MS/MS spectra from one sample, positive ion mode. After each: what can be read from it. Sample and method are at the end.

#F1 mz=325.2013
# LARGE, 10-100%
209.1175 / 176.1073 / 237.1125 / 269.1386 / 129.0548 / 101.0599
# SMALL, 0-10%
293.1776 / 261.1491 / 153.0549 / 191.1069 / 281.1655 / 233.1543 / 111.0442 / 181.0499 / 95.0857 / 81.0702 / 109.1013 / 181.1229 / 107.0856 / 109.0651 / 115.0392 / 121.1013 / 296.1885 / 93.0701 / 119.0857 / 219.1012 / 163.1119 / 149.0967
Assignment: Ion formula probably C18H29O5+. tR 619 s.
Peak formulas, by exact mass: 81.0702: C6H9+ | 95.0857: C7H11+ | 101.0599: C5H9O2+ | 107.0856: C8H11+ | 109.1013: C8H13+ | 111.0442: C6H7O2+ | 129.0548: C6H9O3+ loss of C12H20O2 | 153.0549: C8H9O3+ loss of C10H20O2 | 181.0499: C9H9O4+ loss of C9H20O | 181.1229: C11H17O2+ loss of C7H12O3 | 191.1069: C12H15O2+ loss of C6H14O3 | 209.1175: C12H17O3+ loss of C6H12O2 | 233.1543: C15H21O2+ loss of C3H8O3 | 237.1125: C13H17O4+ loss of C5H12O | 261.1491: C16H21O3+ loss of C2H8O2 | 269.1386: C14H21O5+ loss of C4H8

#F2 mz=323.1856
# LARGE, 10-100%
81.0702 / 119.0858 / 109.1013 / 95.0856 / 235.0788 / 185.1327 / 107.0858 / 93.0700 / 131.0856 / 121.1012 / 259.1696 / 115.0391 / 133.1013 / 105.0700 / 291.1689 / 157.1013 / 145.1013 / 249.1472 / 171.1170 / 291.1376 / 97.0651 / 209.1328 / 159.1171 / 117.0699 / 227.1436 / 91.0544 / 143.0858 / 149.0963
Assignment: Likely formula C18H26O5 ([M+H]+, ion C18H27O5+). tR 624 s.
Peak formulas, by exact mass: 81.0702: C6H9+ | 91.0544: C7H7+ | 93.0700: C7H9+ | 95.0856: C7H11+ | 97.0651: C6H9O+ | 105.0700: C8H9+ | 107.0858: C8H11+ | 109.1013: C8H13+ | 115.0391: C5H7O3+ | 117.0699: C9H9+ | 119.0858: C9H11+ | 121.1012: C9H13+ | 131.0856: C10H11+ loss of C8H16O5 | 133.1013: C10H13+ loss of C8H14O5 | 143.0858: C11H11+ loss of C7H16O5 | 145.1013: C11H13+ loss of C7H14O5 | 149.0963: C10H13O+ loss of C8H14O4 | 157.1013: C12H13+ loss of C6H14O5 | 159.1171: C12H15+ loss of C6H12O5 | 171.1170: C13H15+ loss of C5H12O5 | 185.1327: C14H17+ loss of C4H10O5 | 209.1328: C16H17+ loss of C2H10O5 | 227.1436: C16H19O+ loss of C2H8O4 | 259.1696: C17H23O2+ loss of CH2O2 + H2O

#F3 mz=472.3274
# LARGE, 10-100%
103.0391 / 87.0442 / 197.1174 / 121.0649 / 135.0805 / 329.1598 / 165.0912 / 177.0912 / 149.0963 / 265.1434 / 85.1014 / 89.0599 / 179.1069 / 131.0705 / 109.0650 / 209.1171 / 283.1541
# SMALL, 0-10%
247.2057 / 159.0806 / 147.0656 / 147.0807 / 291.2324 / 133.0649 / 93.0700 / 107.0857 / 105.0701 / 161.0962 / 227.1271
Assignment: [M+NH4]+ of C25H42O7; a weak lead is CCCCCCCCCc1ccc(OCCOCCOCCOCCOCC(=O)O)cc1 or something close to it. tR 632 s.
Candidates for C25H42O7 [M+NH4]+, with the chance of each: 0.21 CCCCCCCCCc1ccc(OCCOCCOCCOCCOCC(=O)O)cc1 | 0.09 CCC(C)CCC(CC)c1ccc(OCCOCCOCCOCCOCC(=O)O)cc1 | 0.05 CCCCCCC(C)(C)c1ccc(OCCOCCOCCOCCOCC(=O)O)cc1 (in silico) | 0.65 none of these
Peak formulas, by exact mass: 85.1014: C6H13+ | 87.0442: C4H7O2+ | 93.0700: C7H9+ | 103.0391: C4H7O3+ | 105.0701: C8H9+ | 107.0857: C8H11+ | 109.0650: C7H9O+ | 121.0649: C8H9O+ | 131.0705: C6H11O3+ | 133.0649: C9H9O+ | 135.0805: C9H11O+ | 147.0656: C6H11O4+ | 147.0807: C10H11O+ | 149.0963: C10H13O+ | 159.0806: C11H11O+ | 161.0962: C11H13O+ | 165.0912: C10H13O2+ | 177.0912: C11H13O2+ | 179.1069: C11H15O2+ | 197.1174: C11H17O3+ | 209.1171: C12H17O3+ | 227.1271: C12H19O4+ | 247.2057: C17H27O+ | 283.1541: C15H23O5+ loss of C10H23NO2 | 291.2324: C19H31O2+ loss of C6H15NO5 | 329.1598: C16H25O7+ loss of C9H21N

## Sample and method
Source given for the study: Ocean Environmental Samples
Acquired on: Q Exactive
Study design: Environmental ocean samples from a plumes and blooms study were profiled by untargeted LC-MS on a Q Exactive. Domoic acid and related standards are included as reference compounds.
Method: Q Exactive LC-MS
Title: 220420 PlumesBlooms EnvMetabOrbi
MassIVE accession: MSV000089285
